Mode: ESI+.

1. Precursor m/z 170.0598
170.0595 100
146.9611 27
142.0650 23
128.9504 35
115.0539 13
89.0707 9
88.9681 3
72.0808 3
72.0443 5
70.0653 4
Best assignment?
Tentatively Indoleacrylic acid, O=C(O)C=Cc1c[nH]c2ccccc12 (C11H9NO2, [M+H-H2O]+). Retention 50 s.

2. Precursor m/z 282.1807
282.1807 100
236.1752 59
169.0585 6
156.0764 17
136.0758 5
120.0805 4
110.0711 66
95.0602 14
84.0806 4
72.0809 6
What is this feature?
[M+H]+ of C14H23N3O3; probably 3-(1H-imidazol-5-yl)-2-(octanoylamino)propanoic acid, CCCCCCCC(=O)NC(Cc1cnc[nH]1)C(=O)O or a near isomer. Likely class: Carboxylic acids and derivatives. Confidence 0.81. Retention 44 s.
Assigned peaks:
- 282.1807 = C14H24N3O3+ precursor
- 236.1752 = C13H22N3O+
- 156.0764 = C6H10N3O2+
- 136.0758 = C8H10NO+
- 120.0805 = C8H10N+
- 110.0711 = C5H8N3+
- 95.0602 = C5H7N2+
- 84.0806 = C5H10N+
- 72.0809 = C4H10N+
Chance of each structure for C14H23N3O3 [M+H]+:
- 0.22 3-(1H-imidazol-5-yl)-2-(octanoylamino)propanoic acid, CCCCCCCC(=O)NC(Cc1cnc[nH]1)C(=O)O
- 0.78 none of these

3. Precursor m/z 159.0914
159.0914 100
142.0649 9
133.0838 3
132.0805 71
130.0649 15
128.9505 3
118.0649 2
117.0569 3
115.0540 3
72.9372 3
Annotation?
C10H11N2+; most likely C10H10N2 as [M+H]+. No structure assigned. Confidence 0.81. Retention 51 s.
Assigned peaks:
- 159.0914 = C10H11N2+ precursor
- 142.0649 = C10H8N+
- 132.0805 = C9H10N+
- 130.0649 = C9H8N+
- 115.0540 = C9H7+
Chance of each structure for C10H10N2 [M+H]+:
- 0.15 1,2,3,4-tetrahydropyrrolo[2,3-b]indole, c1ccc2c3c([nH]c2c1)NCC3
- 0.85 none of these

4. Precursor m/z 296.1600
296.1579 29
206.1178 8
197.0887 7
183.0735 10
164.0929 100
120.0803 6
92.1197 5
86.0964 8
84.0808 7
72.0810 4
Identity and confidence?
Best ion formula, uncertain: C14H22N3O4+. Another ion of the same compound would help confirm this. Retention 55 s.

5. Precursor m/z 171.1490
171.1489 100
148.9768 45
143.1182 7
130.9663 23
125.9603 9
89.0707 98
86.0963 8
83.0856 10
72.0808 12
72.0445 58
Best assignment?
Tentatively 3-Cyclohexyl-1,1-dimethylurea, CN(C)C(=O)NC1CCCCC1 (C9H18N2O, [M+H]+). Confidence 0.58. Retention 71 s.
Assigned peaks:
- 171.1489 = C9H19N2O+ precursor
- 143.1182 = C7H15N2O+
- 89.0707 = C3H9N2O+
- 86.0963 = C5H12N+
- 83.0856 = C6H11+
- 72.0808 = C4H10N+
- 72.0445 = C3H6NO+
Chance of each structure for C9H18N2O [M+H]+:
- 0.58 3-Cyclohexyl-1,1-dimethylurea, CN(C)C(=O)NC1CCCCC1
- 0.42 none of these

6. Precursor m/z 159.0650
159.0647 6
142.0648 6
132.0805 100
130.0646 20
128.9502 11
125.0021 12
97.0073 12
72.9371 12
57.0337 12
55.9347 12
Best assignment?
Best ion formula, uncertain: C7H11O4+. This spectrum alone may not be enough to confirm it. Retention 65 s.

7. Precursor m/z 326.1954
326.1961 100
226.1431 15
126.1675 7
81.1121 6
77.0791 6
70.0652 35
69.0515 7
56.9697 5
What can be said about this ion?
Best ion formula, uncertain: C17H28NO5+. Confidence 0.50. Retention 69 s.
Assigned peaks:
- 326.1961 = C17H28NO5+ precursor
- 226.1431 = C12H20NO3+
- 70.0652 = C4H8N+
Chance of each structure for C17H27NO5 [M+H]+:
- 0.10 COC(=O)C=C1CCOCC1C1CCCN1C(=O)OC(C)(C)C
- 0.90 none of these

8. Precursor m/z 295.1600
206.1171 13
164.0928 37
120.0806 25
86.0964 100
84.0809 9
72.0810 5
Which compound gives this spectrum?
Fragments with one fitting formula: 120.0806 C8H10N+, 86.0964 C5H12N+, 84.0809 C5H10N+, 72.0810 C4H10N+. Often a marker: 120.0806 (phenylalanine immonium), 86.0964 (leucine or isoleucine immonium); isomers are possible. No confident formula. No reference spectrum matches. Retention 57 s.

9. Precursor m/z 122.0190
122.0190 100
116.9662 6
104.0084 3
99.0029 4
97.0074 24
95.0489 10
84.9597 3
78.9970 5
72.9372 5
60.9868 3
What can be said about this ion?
Precursor loses H2O to 104.0084. No confident formula. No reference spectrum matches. Retention 107 s.

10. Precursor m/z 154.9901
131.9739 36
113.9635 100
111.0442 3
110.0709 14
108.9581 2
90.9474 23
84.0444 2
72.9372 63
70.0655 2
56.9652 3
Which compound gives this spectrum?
Reads as inorganic or metal-containing ion. Confidence 0.80. Retention 44 s.

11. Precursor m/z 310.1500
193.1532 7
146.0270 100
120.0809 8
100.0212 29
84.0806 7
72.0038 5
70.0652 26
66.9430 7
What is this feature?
Fragments with one fitting formula: 84.0806 C5H10N+, 70.0652 C4H8N+. Often a marker: 70.0652 (proline immonium); isomers are possible. Ranked ion formulas (unconfirmed): C13H28NO3S2+ (score 0.09, explains 78%). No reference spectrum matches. Retention 116 s.

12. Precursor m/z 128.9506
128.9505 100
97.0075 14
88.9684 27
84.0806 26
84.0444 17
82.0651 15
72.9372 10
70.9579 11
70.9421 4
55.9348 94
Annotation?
Reads as inorganic or metal-containing ion. Confidence 0.80. Retention 68 s.

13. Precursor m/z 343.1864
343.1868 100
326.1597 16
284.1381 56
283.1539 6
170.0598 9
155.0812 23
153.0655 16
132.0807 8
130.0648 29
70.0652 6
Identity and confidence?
[M+H]+ of C17H22N6O2; a weak lead is NC(N)=NCCCC1NC(=O)C(Cc2c[nH]c3ccccc23)NC1=O or something close to it. Likely class: Indoles and derivatives. Confidence 0.55. Retention 56 s.
Assigned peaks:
- 343.1868 = C17H23N6O2+ precursor
- 326.1597 = C17H20N5O2+
- 284.1381 = C16H18N3O2+
- 283.1539 = C16H19N4O+
- 170.0598 = C11H8NO+
- 155.0812 = C7H11N2O2+
- 153.0655 = C7H9N2O2+
- 132.0807 = C9H10N+
- 130.0648 = C9H8N+
- 70.0652 = C4H8N+
Chance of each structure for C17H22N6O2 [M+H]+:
- 0.55 NC(N)=NCCCC1NC(=O)C(Cc2c[nH]c3ccccc23)NC1=O
- 0.45 none of these

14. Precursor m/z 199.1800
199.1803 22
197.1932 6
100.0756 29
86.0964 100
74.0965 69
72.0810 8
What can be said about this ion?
Composition C11H23N2O+; not identified further. This scan alone may not settle the call. Confidence 0.96. Retention 98 s.
Assigned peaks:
- 199.1803 = C11H23N2O+ precursor
- 100.0756 = C5H10NO+
- 86.0964 = C5H12N+
- 74.0965 = C4H12N+
- 72.0810 = C4H10N+

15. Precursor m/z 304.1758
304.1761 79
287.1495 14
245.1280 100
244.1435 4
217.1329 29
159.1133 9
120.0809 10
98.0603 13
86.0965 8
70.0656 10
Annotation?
[M+H]+ of C15H21N5O2; probably N=C(N)NCCCC1NC(=O)C(Cc2ccccc2)NC1=O or a near isomer. Likely class: Carboxylic acids and derivatives. Confidence 0.75. Retention 44 s.
Assigned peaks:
- 304.1761 = C15H22N5O2+ precursor
- 287.1495 = C15H19N4O2+
- 245.1280 = C14H17N2O2+
- 244.1435 = C14H18N3O+
- 217.1329 = C13H17N2O+
- 159.1133 = C7H15N2O2+
- 120.0809 = C8H10N+
- 98.0603 = C5H8NO+
- 86.0965 = C5H12N+
- 70.0656 = C4H8N+
Chance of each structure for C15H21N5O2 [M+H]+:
- 0.75 N=C(N)NCCCC1NC(=O)C(Cc2ccccc2)NC1=O
- 0.25 none of these

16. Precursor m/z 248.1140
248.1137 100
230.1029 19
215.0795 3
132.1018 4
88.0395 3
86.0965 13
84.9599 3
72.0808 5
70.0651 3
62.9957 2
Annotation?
C11H14N5O2+; most likely C11H13N5O2 as [M+H]+. No structure assigned. This scan alone may not settle the call. Confidence 0.74. Retention 45 s.
Assigned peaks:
- 248.1137 = C11H14N5O2+ precursor
- 230.1029 = C11H12N5O+
- 215.0795 = C10H9N5O+•
- 88.0395 = C3H6NO2+
- 72.0808 = C4H10N+
- 70.0651 = C4H8N+
Chance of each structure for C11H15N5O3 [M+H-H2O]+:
- 0.10 Galidesivir, N=c1[nH]cnc2c(C3NC(CO)C(O)C3O)c[nH]c12
- 0.90 none of these

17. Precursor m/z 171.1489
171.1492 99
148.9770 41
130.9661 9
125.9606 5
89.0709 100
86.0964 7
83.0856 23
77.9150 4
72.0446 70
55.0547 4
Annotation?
C9H19N2O+; most likely C9H18N2O as [M+H]+. No structure assigned. Confidence 0.89. Retention 101 s.
Assigned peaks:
- 171.1492 = C9H19N2O+ precursor
- 89.0709 = C3H9N2O+
- 86.0964 = C5H12N+
- 83.0856 = C6H11+
- 72.0446 = C3H6NO+
- 55.0547 = C4H7+
Chance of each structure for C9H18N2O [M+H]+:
- 0.14 3-Cyclohexyl-1,1-dimethylurea, CN(C)C(=O)NC1CCCCC1
- 0.86 none of these

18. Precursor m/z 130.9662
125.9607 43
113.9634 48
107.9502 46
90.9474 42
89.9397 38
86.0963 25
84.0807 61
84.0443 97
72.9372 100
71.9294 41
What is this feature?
Reads as inorganic or metal-containing ion. Confidence 0.80. Retention 47 s.

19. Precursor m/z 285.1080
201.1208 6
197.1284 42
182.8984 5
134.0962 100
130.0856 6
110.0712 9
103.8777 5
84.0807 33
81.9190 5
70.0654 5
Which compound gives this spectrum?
Fragments with one fitting formula: 110.0712 C5H8N3+, 84.0807 C5H10N+, 70.0654 C4H8N+. Often a marker: 84.0807 (lysine or pipecolate immonium); isomers are possible. Ranked ion formulas (unconfirmed): C12H17N2O6+ (score 0.19, explains 56%). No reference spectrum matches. Retention 112 s.

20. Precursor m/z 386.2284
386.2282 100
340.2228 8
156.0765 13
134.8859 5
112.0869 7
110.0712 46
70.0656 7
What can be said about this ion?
Best ion formula, uncertain: C18H32N3O6+. Likely class: Carboxylic acids and derivatives. Confidence 0.62. Retention 95 s.
Assigned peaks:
- 386.2282 = C18H32N3O6+ precursor
- 340.2228 = C17H30N3O4+
- 156.0765 = C6H10N3O2+
- 112.0869 = C5H10N3+
- 110.0712 = C5H8N3+
- 70.0656 = C4H8N+

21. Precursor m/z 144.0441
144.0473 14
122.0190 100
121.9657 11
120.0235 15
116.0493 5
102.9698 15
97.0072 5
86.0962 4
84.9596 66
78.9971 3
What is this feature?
Best ion formula, uncertain: C9H6NO+. This scan alone may not settle the call. Some main peaks are unassigned, so the spectrum may be mixed. Retention 92 s.

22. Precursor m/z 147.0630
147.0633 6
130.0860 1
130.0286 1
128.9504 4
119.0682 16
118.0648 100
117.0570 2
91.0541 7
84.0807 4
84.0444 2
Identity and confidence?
No confident formula. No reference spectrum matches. Retention 52 s.

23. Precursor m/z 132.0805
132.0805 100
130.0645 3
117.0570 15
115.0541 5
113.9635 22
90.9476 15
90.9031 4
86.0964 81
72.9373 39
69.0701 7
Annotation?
Best ion formula, uncertain: C9H10N+. Some main peaks are unassigned, so the spectrum may be mixed. Retention 51 s.

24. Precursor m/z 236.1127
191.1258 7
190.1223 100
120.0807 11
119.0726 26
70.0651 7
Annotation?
Fragments with one fitting formula: 70.0651 C4H8N+. No confident formula. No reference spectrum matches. Retention 62 s.

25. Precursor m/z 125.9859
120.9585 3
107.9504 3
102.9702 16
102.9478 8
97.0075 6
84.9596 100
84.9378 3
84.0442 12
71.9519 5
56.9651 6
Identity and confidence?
Probably not a sample metabolite as such: calcium adduct ion, CaC3H4NO2+. Confidence 0.65. Retention 61 s.

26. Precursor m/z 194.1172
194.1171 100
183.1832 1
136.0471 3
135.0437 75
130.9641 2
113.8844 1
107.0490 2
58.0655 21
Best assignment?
C11H16NO2+; most likely C11H16NO2 as [M]+. No structure assigned. Confidence 0.88. Retention 64 s.
Assigned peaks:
- 194.1171 = C11H16NO2+ precursor
- 135.0437 = C8H7O2+
- 58.0655 = C3H8N+
Chance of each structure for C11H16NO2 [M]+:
- 0.50 (4-carboxyphenyl)methyl-trimethylazanium, C[N+](C)(C)Cc1ccc(C(=O)O)cc1
- 0.06 (3-carboxyphenyl)methyl-trimethylazanium, C[N+](C)(C)Cc1cccc(C(=O)O)c1
- 0.44 none of these

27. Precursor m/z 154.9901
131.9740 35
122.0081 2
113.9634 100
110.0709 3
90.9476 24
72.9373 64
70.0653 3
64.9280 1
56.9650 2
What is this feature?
Reads as inorganic or metal-containing ion. Confidence 0.80. Retention 91 s.

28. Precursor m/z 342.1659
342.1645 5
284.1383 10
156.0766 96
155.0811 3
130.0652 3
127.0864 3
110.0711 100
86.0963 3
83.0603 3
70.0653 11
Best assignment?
Best ion formula, uncertain: C15H24N3O6+. This scan alone may not settle the call. Confidence 0.59. Retention 73 s.
Assigned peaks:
- 342.1645 = C15H24N3O6+ precursor
- 156.0766 = C6H10N3O2+
- 110.0711 = C5H8N3+
- 70.0653 = C4H8N+

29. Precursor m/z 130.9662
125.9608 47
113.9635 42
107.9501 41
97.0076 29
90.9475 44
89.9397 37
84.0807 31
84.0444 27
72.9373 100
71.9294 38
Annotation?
Reads as inorganic or metal-containing ion. Confidence 0.80. Retention 99 s.

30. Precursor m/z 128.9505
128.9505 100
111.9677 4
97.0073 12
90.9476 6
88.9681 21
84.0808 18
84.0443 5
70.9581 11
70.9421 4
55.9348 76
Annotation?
Reads as inorganic or metal-containing ion. Confidence 0.80. Retention 101 s.

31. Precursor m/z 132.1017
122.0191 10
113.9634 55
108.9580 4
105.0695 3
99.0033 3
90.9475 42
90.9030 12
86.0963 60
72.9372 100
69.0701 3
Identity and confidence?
C6H14NO2+; most likely C6H13NO2 as [M+H]+. No structure assigned. Some main peaks are unassigned, so the spectrum may be mixed. Retention 116 s.

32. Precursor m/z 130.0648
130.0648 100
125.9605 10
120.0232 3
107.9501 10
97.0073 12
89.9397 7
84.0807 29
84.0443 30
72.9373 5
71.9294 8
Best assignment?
Composition C9H8N+; not identified further. Possibly formed in the source. Retention 59 s.

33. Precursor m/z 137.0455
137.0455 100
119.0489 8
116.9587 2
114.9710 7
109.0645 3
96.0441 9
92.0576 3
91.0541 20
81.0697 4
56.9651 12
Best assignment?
C5H5N4O+; most likely C5H4N4O as [M+H]+. No structure assigned. Retention 53 s.

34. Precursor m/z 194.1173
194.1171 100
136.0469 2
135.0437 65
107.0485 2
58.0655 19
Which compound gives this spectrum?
C11H16NO2+; most likely C11H16NO2 as [M]+. No structure assigned. Confidence 0.88. Retention 95 s.
Assigned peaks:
- 194.1171 = C11H16NO2+ precursor
- 135.0437 = C8H7O2+
- 58.0655 = C3H8N+
Chance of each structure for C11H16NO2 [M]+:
- 0.50 (4-carboxyphenyl)methyl-trimethylazanium, C[N+](C)(C)Cc1ccc(C(=O)O)cc1
- 0.06 (3-carboxyphenyl)methyl-trimethylazanium, C[N+](C)(C)Cc1cccc(C(=O)O)c1
- 0.44 none of these

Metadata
Organism or sample type: Mus musculus
MS platform: Q Exactive
Run details: material: stool; strain: C57BL/6N; treatment: MV; time: necropsy; sleep: ad libitum; method: C18 reverse phase, positive mode, Q Exactive; extract: methanol-water (1:1); latitude and longitude as deposited: 42.06 N, 87.67 W
Title: ONR Primary - Stool
Keywords: sleep, GNPS, ONR, Stool, Metabolomics
